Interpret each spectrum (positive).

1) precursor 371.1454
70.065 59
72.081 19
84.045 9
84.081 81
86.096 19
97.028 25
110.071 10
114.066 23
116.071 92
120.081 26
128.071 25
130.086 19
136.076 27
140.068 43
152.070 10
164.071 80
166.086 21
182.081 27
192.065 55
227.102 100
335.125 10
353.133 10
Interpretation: Best ion formula, uncertain: C16H23N2O8+. Retention time: 30 s.
Annotated peaks: 353.133: C16H21N2O7+ (loss of H2O); 335.125: C16H19N2O6+ (loss of 2 H2O); 227.102: C10H15N2O4+; 192.065: C10H10NO3+; 182.081: C9H12NO3+; 166.086: C9H12NO2+; 164.071: C9H10NO2+; 152.070: C8H10NO2+; 136.076: C8H10NO+; 130.086: C6H12NO2+; 128.071: C6H10NO2+; 120.081: C8H10N+; 116.071: C5H10NO2+; 97.028: C5H5O2+; 86.096: C5H12N+; 84.081: C5H10N+; 84.045: C4H6NO+; 72.081: C4H10N+; 70.065: C4H8N+

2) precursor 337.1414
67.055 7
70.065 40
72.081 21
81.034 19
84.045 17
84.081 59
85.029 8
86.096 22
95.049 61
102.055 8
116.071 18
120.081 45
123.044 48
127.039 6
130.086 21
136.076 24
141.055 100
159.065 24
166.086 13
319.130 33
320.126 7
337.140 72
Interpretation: Best ion formula, uncertain: C16H21N2O6+. This scan alone may not settle the call. Retention time: 30 s.
Annotated peaks: 337.140: C16H21N2O6+ precursor; 319.130: C16H19N2O5+ (loss of H2O); 166.086: C9H12NO2+; 159.065: C7H11O4+; 141.055: C7H9O3+; 136.076: C8H10NO+; 130.086: C6H12NO2+; 127.039: C6H7O3+; 123.044: C7H7O2+; 120.081: C8H10N+; 116.071: C5H10NO2+; 102.055: C4H8NO2+; 95.049: C6H7O+; 86.096: C5H12N+; 85.029: C4H5O2+; 84.081: C5H10N+; 84.045: C4H6NO+; 81.034: C5H5O+; 72.081: C4H10N+; 70.065: C4H8N+; 67.055: C5H7+

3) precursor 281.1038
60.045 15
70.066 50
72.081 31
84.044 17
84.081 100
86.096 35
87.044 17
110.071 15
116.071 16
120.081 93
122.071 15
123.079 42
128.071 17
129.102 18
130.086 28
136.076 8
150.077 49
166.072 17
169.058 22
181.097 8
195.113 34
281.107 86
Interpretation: Low-mass fragments fit 136.076 C8H10NO+, 120.081 C8H10N+, 116.071 C5H10NO2+, 87.044 C4H7O2+, 86.096 C5H12N+, 84.081 C5H10N+, 84.044 C4H6NO+, 72.081 C4H10N+, 70.066 C4H8N+, 60.045 C2H6NO+. Retention time: 31 s.

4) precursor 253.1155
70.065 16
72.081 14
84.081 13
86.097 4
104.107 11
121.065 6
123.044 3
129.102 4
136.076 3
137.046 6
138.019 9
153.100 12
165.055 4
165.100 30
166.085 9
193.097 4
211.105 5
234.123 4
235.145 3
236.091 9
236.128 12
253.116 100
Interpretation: Best ion formula, uncertain: C10H18N2NaO4+. This scan alone may not settle the call. Retention time: 31 s.
Possible structures for C10H18N2O4 [M+Na]+ (probability): 28% N,N'-Diacetyl-lysine, CC(=O)NCCCCC(NC(C)=O)C(=O)O; 72% none of these
Annotated peaks: 253.116: C10H18N2NaO4+ precursor; 236.091: C10H15NNaO4+ (loss of NH3); 211.105: C8H16N2NaO3+ (loss of C2H2O); 193.097: C10H13N2O2+ (loss of H5NaO2); 166.085: C7H13NNaO2+ (loss of C3H5NO2); 165.100: C7H14N2NaO+ (loss of C3H4O3); 165.055: C9H9O3+ (loss of CH9N2NaO); 153.100: C6H14N2NaO+; 138.019: C6H4NO3+; 137.046: C7H7NO2+•; 136.076: C8H10NO+; 129.102: C6H13N2O+; 123.044: C7H7O2+; 121.065: C8H9O+; 104.107: C5H14NO+; 86.097: C5H12N+; 84.081: C5H10N+; 72.081: C4H10N+; 70.065: C4H8N+

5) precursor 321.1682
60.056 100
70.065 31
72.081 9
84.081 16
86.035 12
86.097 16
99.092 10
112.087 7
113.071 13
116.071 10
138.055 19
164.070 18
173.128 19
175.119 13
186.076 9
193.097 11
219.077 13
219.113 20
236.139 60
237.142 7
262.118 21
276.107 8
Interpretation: Low-mass fragments fit 116.071 C5H10NO2+, 113.071 C5H9N2O+, 99.092 C5H11N2+, 86.097 C5H12N+, 84.081 C5H10N+, 72.081 C4H10N+, 70.065 C4H8N+. Retention time: 31 s.

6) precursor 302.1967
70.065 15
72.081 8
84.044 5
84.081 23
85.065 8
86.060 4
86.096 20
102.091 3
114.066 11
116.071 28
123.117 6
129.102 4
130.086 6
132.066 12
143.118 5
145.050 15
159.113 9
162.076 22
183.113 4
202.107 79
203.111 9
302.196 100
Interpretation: Best ion formula, uncertain: C15H28NO5+. This scan alone may not settle the call. Retention time: 32 s.
Possible structures for C15H27NO5 [M+H]+ (probability): 44% CC1(C)CC(OC(=O)CCC(=O)O)CC(C)(C)N1CCO; 56% none of these
Annotated peaks: 302.196: C15H28NO5+ precursor; 202.107: C9H16NO4+; 162.076: C6H12NO4+; 145.050: C6H9O4+; 132.066: C5H10NO3+; 130.086: C6H12NO2+; 123.117: C9H15+; 116.071: C5H10NO2+; 86.096: C5H12N+; 86.060: C4H8NO+; 85.065: C5H9O+; 84.081: C5H10N+; 84.044: C4H6NO+; 72.081: C4H10N+; 70.065: C4H8N+

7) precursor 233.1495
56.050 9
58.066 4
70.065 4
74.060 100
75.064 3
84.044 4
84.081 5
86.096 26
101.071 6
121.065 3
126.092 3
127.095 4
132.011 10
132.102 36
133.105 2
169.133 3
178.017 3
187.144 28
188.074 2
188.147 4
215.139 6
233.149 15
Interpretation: C10H21N2O4+; most likely C10H20N2O4 as [M+H]+. No structure assigned. Class: Carboxylic acids and derivatives. Retention time: 32 s.
Possible structures for C10H20N2O4 [M+H]+ (probability): 30% Threonylleucine, CC(C)CC(NC(=O)C(N)C(C)O)C(=O)O; 10% Thr-Ile, CCC(C)C(NC(=O)C(N)C(C)O)C(=O)O; 60% none of these
Annotated peaks: 233.149: C10H21N2O4+ precursor; 215.139: C10H19N2O3+ (loss of H2O); 187.144: C9H19N2O2+ (loss of CH2O2); 132.102: C6H14NO2+; 101.071: C4H9N2O+; 86.096: C5H12N+; 84.081: C5H10N+; 74.060: C3H8NO+; 56.050: C3H6N+

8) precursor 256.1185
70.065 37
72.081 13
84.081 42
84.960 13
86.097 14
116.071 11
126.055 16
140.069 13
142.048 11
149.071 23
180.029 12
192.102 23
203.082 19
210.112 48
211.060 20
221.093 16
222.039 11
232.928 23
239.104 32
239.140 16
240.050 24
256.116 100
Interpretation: Best ion formula, uncertain: C12H18NO5+. This scan alone may not settle the call. Retention time: 33 s.
Annotated peaks: 256.116: C12H18NO5+ precursor; 211.060: C10H11O5+ (loss of C2H7N); 210.112: C11H16NO3+ (loss of CH2O2); 192.102: C11H14NO2+ (loss of CH2O2 + H2O); 126.055: C6H8NO2+; 116.071: C5H10NO2+; 86.097: C5H12N+; 84.081: C5H10N+; 72.081: C4H10N+; 70.065: C4H8N+

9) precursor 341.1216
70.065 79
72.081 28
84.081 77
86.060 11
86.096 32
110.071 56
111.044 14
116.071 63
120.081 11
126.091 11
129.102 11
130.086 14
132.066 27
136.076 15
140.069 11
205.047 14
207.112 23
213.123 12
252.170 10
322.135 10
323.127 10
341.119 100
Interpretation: Low-mass fragments fit 132.066 C5H10NO3+, 120.081 C8H10N+, 116.071 C5H10NO2+, 86.096 C5H12N+, 86.060 C4H8NO+, 84.081 C5H10N+, 72.081 C4H10N+, 70.065 C4H8N+. Retention time: 33 s.

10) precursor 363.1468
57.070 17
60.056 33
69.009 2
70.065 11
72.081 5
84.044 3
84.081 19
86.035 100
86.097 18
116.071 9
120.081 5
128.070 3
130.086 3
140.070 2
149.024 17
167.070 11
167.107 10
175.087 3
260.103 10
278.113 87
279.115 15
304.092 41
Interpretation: Low-mass fragments fit 116.071 C5H10NO2+, 86.097 C5H12N+, 84.081 C5H10N+, 72.081 C4H10N+, 70.065 C4H8N+, 57.070 C4H9+. Retention time: 35 s.

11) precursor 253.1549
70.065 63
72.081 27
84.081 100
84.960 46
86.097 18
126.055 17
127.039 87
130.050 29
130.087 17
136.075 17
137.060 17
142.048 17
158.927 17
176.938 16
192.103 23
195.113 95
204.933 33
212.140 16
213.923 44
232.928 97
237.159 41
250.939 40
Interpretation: [M+H]+ of C13H20N2O3; best candidate, uncertain: N-(4-aminobutyl)-3-(3,4-dihydroxyphenyl)propanimidic acid, NCCCCNC(=O)CCc1ccc(O)c(O)c1. This scan alone may not settle the call. Retention time: 35 s.
Possible structures for C13H20N2O3 [M+H]+ (probability): 59% N-(4-aminobutyl)-3-(3,4-dihydroxyphenyl)propanimidic acid, NCCCCNC(=O)CCc1ccc(O)c(O)c1; 41% none of these
Annotated peaks: 195.113: C10H15N2O2+ (loss of C3H6O); 192.103: C11H14NO2+ (loss of C2H7NO); 137.060: C8H9O2+; 136.075: C8H10NO+; 130.087: C6H12NO2+; 130.050: C5H8NO3+; 127.039: C6H7O3+; 126.055: C6H8NO2+; 86.097: C5H12N+; 84.081: C5H10N+; 72.081: C4H10N+; 70.065: C4H8N+

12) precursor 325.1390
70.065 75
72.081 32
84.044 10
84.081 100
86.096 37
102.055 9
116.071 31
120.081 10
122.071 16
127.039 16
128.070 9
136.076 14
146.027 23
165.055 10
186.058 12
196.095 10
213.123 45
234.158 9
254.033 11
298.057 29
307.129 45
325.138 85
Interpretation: Best ion formula, uncertain: C15H21N2O6+. Retention time: 35 s.
Annotated peaks: 325.138: C15H21N2O6+ precursor; 307.129: C15H19N2O5+ (loss of H2O); 213.123: C10H17N2O3+; 196.095: C10H14NO3+; 165.055: C9H9O3+; 136.076: C8H10NO+; 128.070: C6H10NO2+; 127.039: C6H7O3+; 120.081: C8H10N+; 116.071: C5H10NO2+; 102.055: C4H8NO2+; 86.096: C5H12N+; 84.081: C5H10N+; 84.044: C4H6NO+; 72.081: C4H10N+; 70.065: C4H8N+

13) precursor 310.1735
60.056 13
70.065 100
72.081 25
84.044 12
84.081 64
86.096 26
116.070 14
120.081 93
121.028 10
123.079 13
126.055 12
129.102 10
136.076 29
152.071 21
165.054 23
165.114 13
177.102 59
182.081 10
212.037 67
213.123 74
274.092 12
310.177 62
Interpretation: Tentatively Pro-Pro-Pro, O=C(O)C1CCCN1C(=O)C1CCCN1C(=O)C1CCCN1 or a related isomer (C15H23N3O4, [M+H]+). Class: Polypeptides. Retention time: 36 s.
Possible structures for C15H23N3O4 [M+H]+ (probability): 58% Pro-Pro-Pro, O=C(O)C1CCCN1C(=O)C1CCCN1C(=O)C1CCCN1; 42% none of these
Annotated peaks: 310.177: C15H24N3O4+ precursor; 213.123: C10H17N2O3+ (loss of C5H7NO); 182.081: C9H12NO3+; 177.102: C10H13N2O+; 165.114: C10H15NO+•; 165.054: C9H9O3+; 152.071: C8H10NO2+; 136.076: C8H10NO+; 129.102: C6H13N2O+; 126.055: C6H8NO2+; 123.079: C6H9N3+•; 121.028: C7H5O2+; 120.081: C8H10N+; 116.070: C5H10NO2+; 86.096: C5H12N+; 84.081: C5H10N+; 84.044: C4H6NO+; 72.081: C4H10N+; 70.065: C4H8N+

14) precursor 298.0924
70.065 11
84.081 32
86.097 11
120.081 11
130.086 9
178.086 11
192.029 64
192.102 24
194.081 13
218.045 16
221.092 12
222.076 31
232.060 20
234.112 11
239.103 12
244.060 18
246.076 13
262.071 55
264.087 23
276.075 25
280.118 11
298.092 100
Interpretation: C13H16NO7+; most likely C13H15NO7 as [M+H]+. No structure assigned. Retention time: 36 s.
Annotated peaks: 298.092: C13H16NO7+ precursor; 262.071: C13H12NO5+ (loss of 2 H2O); 244.060: C13H10NO4+ (loss of 3 H2O); 232.060: C12H10NO4+ (loss of CH6O3); 222.076: C11H12NO4+ (loss of C2H4O3); 218.045: C11H8NO4+ (loss of C2H8O3); 194.081: C10H12NO3+; 192.102: C11H14NO2+; 192.029: C9H6NO4+; 178.086: C10H12NO2+; 130.086: C6H12NO2+; 120.081: C8H10N+; 86.097: C5H12N+; 84.081: C5H10N+; 70.065: C4H8N+

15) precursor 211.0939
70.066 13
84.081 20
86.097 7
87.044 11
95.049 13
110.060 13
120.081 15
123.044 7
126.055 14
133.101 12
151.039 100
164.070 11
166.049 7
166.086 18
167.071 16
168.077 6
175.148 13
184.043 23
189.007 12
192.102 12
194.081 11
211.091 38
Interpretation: Low-mass fragments fit 120.081 C8H10N+, 87.044 C4H7O2+. Retention time: 36 s.

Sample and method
Source: Mus musculus
MS platform: Q Exactive
Preparation in this study: C18 reversed-phase UHPLC with Thermo Q Exactive, positive polarity LC-MS/MS.
Study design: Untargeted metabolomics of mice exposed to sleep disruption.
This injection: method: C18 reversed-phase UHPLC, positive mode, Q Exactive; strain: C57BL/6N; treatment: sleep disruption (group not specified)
Title: ONR MouseStudy
Accession: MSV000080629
